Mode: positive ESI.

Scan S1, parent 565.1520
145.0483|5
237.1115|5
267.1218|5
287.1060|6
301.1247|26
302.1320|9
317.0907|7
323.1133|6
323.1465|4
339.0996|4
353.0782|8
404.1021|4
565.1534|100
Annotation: Ranked ion formulas (unconfirmed): C30H29O9S+ (score 0.19, explains 100%). RT = 44 s

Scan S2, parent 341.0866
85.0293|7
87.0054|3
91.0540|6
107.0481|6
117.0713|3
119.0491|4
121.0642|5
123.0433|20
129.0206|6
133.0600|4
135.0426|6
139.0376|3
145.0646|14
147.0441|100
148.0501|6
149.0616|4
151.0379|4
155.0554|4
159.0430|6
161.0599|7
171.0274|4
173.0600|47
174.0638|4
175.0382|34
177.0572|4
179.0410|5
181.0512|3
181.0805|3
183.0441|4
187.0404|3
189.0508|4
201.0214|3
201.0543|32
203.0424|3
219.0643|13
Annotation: Likely formula C15H16O9 ([M+H]+, ion C15H17O9+). RT = 52 s.
Peak formulas, by exact mass: 219.0643 C12H11O4+; 201.0543 C12H9O3+; 183.0441 C12H7O2+; 175.0382 C10H7O3+; 173.0600 C11H9O2+; 171.0274 C7H7O5+; 161.0599 C10H9O2+; 159.0430 C10H7O2+; 155.0554 C4H11O6+; 147.0441 C9H7O2+; 145.0646 C10H9O+; 135.0426 C8H7O2+; 121.0642 C8H9O+; 107.0481 C7H7O+; 91.0540 C7H7+

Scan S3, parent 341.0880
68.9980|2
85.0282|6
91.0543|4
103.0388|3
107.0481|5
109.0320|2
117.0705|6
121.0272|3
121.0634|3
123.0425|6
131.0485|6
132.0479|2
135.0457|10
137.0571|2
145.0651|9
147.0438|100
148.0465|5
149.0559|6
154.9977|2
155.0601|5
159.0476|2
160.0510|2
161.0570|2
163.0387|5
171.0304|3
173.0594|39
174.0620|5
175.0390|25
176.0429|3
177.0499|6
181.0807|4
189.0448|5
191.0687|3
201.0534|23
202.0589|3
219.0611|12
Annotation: Likely formula C15H16O9 ([M+H]+, ion C15H17O9+). RT = 53 s.
Peak formulas, by exact mass: 201.0534 C12H9O3+; 175.0390 C10H7O3+; 173.0594 C11H9O2+; 163.0387 C9H7O3+; 147.0438 C9H7O2+; 145.0651 C10H9O+; 131.0485 C9H7O+; 107.0481 C7H7O+; 85.0282 C4H5O2+

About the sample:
Study organism: Homo sapiens
Instrument: maXis
Study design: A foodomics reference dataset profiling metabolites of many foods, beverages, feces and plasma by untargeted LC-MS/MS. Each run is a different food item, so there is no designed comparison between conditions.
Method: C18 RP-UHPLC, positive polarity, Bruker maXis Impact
Material: oregano
Extract: ethanol
Dataset: CIAO C18-LC-MS/MS Positive Polarity
Keywords: fecal, plasma, food
